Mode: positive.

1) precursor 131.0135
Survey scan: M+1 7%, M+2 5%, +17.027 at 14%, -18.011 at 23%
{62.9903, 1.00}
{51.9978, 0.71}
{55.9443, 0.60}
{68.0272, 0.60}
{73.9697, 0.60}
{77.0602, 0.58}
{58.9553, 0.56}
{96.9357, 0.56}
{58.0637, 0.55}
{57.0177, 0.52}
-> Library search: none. No formula scored well. RT 1.3 min. Energy setting: 15.

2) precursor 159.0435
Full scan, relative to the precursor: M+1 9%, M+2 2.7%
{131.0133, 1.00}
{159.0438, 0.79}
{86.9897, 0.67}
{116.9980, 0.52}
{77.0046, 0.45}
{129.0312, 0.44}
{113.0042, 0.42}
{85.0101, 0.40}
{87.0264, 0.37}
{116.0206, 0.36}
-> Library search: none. No formula scored well. Mass differences fit C2H4 to 131.0133. RT 0.9 min. Energy setting: 15.

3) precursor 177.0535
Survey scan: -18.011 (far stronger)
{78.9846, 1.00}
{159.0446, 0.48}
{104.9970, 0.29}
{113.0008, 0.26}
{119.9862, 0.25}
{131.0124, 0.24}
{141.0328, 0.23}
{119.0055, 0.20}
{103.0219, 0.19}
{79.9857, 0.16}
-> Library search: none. No formula scored well. Mass differences fit 2 H2O to 141.0328, C2H6O to 131.0124. RT 0.8 min. Energy setting: 15.

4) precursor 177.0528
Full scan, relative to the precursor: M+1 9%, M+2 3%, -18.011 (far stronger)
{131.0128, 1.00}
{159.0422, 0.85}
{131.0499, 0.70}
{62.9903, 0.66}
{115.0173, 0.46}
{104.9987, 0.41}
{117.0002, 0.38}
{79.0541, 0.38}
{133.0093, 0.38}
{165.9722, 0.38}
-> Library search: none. No formula scored well. Mass differences fit H2O to 159.0422. RT 1.9 min. Energy setting: 15.

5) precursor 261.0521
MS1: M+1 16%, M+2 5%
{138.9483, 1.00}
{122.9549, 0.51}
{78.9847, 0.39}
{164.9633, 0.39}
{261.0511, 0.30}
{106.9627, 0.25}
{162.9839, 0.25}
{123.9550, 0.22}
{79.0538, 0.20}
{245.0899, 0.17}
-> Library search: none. No formula scored well. RT 1.3 min. Energy setting: 15.

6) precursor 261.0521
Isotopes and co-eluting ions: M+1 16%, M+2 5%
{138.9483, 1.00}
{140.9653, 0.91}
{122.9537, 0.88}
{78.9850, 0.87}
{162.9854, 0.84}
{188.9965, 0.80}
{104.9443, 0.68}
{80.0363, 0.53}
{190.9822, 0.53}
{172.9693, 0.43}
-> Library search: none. No formula scored well. RT 1.3 min. Energy setting: 15.

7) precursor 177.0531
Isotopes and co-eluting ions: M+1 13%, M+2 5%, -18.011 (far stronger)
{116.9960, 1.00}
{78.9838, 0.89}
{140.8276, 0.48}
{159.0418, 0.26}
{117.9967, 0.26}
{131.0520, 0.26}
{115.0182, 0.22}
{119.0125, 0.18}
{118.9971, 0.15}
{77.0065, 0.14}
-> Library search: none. No formula scored well. Mass differences fit H2O to 159.0418. RT 1.4 min. Energy setting: 15.

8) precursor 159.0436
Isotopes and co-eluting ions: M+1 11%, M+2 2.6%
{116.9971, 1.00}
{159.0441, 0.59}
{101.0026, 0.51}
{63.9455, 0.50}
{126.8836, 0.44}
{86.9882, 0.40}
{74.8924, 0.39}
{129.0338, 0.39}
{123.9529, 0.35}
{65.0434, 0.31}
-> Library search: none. No formula scored well. Mass differences fit CH2O to 129.0338, C3H6 to 116.9971. RT 1.6 min. Energy setting: 15.

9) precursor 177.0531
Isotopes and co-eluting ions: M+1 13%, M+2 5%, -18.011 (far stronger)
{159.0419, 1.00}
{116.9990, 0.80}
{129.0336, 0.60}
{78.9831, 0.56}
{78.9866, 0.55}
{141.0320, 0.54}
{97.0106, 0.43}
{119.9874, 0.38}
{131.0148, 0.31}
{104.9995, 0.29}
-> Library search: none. No formula scored well. Mass differences fit H2O to 159.0419, 2 H2O to 141.0320. RT 1.4 min. Energy setting: 15.

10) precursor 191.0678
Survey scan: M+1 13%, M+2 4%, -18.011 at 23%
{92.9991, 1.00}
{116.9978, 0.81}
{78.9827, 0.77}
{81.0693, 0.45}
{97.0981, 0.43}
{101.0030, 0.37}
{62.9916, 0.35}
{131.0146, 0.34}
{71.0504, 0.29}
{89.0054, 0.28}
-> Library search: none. No formula scored well. RT 1.5 min. Energy setting: 15.

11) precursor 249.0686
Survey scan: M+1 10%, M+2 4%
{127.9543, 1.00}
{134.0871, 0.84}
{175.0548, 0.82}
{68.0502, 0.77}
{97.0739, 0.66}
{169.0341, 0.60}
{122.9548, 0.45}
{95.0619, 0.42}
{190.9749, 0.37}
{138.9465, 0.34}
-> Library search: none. No formula scored well. RT 0.9 min. Energy setting: 15.

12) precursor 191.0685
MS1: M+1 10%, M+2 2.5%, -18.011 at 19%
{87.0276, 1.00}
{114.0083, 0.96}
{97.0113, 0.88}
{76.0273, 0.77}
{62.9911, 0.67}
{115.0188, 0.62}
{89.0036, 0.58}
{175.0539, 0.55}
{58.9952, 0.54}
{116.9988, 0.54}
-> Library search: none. No formula scored well. RT 1.9 min. Energy setting: 15.

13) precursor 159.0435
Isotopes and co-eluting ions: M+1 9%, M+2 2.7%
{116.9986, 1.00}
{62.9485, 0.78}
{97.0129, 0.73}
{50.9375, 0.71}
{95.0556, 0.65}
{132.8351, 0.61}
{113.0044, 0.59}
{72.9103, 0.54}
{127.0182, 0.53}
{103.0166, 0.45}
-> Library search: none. No formula scored well. Mass differences fit CH4O to 127.0182. RT 0.9 min. Energy setting: 15.

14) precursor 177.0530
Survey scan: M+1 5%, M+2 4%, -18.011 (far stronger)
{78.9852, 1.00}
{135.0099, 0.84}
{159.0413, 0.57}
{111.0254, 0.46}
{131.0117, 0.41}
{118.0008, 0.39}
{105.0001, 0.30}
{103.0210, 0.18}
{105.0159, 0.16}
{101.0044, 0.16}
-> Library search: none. No formula scored well. Mass differences fit H2O to 159.0413, C2H6O to 131.0117. RT 1.0 min. Energy setting: 15.

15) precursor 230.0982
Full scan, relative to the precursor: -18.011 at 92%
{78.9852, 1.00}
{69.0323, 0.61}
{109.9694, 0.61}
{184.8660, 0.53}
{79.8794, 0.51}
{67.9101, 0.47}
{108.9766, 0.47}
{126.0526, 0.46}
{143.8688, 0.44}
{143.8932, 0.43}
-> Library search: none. No formula scored well. RT 1.7 min. Energy setting: 15.

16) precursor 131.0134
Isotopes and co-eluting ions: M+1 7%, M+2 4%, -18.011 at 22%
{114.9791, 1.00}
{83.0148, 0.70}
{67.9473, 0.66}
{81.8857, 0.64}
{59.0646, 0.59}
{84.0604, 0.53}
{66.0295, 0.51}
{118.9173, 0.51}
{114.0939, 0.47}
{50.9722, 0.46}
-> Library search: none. No formula scored well. RT 1.6 min. Energy setting: 15.

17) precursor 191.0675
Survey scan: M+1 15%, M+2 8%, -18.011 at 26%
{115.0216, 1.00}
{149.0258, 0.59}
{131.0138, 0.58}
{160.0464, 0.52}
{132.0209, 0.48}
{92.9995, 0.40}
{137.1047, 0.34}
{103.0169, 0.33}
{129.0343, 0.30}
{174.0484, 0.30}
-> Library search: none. No formula scored well. RT 1.7 min. Energy setting: 15.

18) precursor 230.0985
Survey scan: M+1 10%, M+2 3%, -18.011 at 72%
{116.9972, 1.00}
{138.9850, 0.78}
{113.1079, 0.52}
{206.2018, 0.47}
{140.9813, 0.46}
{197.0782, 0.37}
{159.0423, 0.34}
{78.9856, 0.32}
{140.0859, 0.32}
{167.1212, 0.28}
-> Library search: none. No formula scored well. RT 1.9 min. Energy setting: 15.

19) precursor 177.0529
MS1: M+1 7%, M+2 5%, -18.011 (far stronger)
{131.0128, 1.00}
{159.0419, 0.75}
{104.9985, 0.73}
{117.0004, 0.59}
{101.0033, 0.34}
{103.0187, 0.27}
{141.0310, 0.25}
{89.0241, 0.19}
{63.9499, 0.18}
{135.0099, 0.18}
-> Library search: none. Formula candidates: C10H9O3+ (44% of fragment height). Assuming C10H9O3+: assigned ions: 159.0419 C10H7O2+, 89.0241 C3H5O3+. Mass differences fit H2O to 159.0419, 2 H2O to 141.0310. RT 1.7 min. Energy setting: 15.

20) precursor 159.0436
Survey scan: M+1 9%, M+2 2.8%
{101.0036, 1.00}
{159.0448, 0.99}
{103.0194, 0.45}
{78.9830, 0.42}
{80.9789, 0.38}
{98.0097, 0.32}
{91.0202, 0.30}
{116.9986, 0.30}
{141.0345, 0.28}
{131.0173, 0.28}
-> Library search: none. No formula scored well. RT 1.3 min. Energy setting: 15.

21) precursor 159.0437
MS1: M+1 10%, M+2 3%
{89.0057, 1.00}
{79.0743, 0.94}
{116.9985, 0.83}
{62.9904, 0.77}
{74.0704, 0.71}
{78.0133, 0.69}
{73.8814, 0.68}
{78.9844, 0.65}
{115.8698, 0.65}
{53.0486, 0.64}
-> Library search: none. No formula scored well. RT 1.1 min. Energy setting: 15.

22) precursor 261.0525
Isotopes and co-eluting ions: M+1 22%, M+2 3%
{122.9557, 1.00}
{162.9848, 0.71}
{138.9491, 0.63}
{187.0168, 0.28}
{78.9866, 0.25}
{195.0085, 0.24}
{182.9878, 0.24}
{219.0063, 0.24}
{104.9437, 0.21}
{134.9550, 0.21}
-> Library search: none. No formula scored well. Mass differences fit C3H6 to 219.0063. RT 1.1 min. Energy setting: 15.

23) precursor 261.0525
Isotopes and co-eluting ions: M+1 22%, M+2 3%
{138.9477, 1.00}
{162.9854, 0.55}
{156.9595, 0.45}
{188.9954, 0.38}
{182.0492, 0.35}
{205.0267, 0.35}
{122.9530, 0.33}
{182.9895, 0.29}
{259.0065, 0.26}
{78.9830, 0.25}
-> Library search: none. No formula scored well. RT 1.1 min. Energy setting: 15.

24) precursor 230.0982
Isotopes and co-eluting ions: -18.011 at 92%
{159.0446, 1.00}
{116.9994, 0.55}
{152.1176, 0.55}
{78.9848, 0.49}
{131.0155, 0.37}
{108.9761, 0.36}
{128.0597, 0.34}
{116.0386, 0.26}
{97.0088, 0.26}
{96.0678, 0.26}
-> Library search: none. No formula scored well. RT 1.7 min. Energy setting: 15.

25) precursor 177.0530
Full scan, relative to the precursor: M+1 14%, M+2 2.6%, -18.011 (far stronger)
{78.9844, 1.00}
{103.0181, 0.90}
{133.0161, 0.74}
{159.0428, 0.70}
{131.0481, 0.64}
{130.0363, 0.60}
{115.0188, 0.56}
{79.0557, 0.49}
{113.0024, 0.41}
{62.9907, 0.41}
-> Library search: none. No formula scored well. Mass differences fit H2O to 159.0428, CH2O2 to 131.0481. RT 1.5 min. Energy setting: 15.

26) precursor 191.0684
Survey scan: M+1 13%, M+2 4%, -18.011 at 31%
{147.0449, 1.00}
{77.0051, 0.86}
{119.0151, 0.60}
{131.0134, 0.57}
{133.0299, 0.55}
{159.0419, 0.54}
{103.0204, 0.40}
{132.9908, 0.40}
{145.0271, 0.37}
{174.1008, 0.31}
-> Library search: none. No formula scored well. Mass differences fit CH4O to 159.0419, C2H6O to 145.0271. RT 1.2 min. Energy setting: 15.

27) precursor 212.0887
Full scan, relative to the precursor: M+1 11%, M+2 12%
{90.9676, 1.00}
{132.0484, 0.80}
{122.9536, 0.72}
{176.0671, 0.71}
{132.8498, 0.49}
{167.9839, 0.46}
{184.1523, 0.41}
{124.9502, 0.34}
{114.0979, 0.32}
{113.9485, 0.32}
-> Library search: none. No formula scored well. Mass differences fit 2 H2O to 176.0671. RT 1.5 min. Energy setting: 15.

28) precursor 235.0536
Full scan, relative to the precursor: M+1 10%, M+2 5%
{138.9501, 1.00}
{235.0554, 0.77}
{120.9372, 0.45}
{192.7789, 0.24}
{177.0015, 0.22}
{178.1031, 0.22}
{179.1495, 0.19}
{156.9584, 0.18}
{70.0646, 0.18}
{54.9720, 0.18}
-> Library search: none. No formula scored well. RT 1.4 min. Energy setting: 15.

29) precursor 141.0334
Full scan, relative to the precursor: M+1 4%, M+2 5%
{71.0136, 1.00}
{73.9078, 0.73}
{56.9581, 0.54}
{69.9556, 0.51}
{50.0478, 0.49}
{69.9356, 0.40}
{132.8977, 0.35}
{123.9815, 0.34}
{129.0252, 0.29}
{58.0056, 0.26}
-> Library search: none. No formula scored well. RT 1.6 min. Energy setting: 15.

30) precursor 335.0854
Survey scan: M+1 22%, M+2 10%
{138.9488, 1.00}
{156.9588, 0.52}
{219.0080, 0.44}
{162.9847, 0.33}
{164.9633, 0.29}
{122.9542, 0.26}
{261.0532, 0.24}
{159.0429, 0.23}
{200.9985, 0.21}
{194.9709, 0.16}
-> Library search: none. No formula scored well. RT 1.2 min. Energy setting: 15.

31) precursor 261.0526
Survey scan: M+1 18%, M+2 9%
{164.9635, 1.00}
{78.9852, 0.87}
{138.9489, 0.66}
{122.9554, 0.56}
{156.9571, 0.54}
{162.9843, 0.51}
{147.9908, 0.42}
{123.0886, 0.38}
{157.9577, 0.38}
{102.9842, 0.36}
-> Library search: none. No formula scored well. RT 1.8 min. Energy setting: 15.

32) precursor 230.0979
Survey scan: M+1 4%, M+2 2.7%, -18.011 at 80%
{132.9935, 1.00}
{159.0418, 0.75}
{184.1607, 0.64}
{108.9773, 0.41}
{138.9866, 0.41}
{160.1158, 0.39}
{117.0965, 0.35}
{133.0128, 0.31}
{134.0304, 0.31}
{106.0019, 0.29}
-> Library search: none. No formula scored well. RT 1.2 min. Energy setting: 15.

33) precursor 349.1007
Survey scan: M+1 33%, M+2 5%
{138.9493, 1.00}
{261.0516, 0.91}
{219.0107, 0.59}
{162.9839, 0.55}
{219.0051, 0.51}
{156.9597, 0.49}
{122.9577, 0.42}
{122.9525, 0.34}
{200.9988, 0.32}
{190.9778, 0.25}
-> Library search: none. No formula scored well. RT 1.0 min. Energy setting: 15.

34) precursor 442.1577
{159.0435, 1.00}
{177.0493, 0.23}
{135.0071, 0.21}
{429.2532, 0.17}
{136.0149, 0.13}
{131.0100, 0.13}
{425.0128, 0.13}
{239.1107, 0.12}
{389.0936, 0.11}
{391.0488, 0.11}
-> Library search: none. Formula candidates: C21H29KN3O3S+ (81% of fragment height). Top candidate: [M+K]+ of C21H29N3O3S. Assuming C21H29KN3O3S+: peaks explained: 239.1107 C13H19O2S+, 177.0493 C9H9N2S+, 159.0435 C10H7O2+, 131.0100 C3H8KO3+. RT 1.0 min. Energy setting: 15.

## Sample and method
Acquired on: Waters SYNAPT G2-S
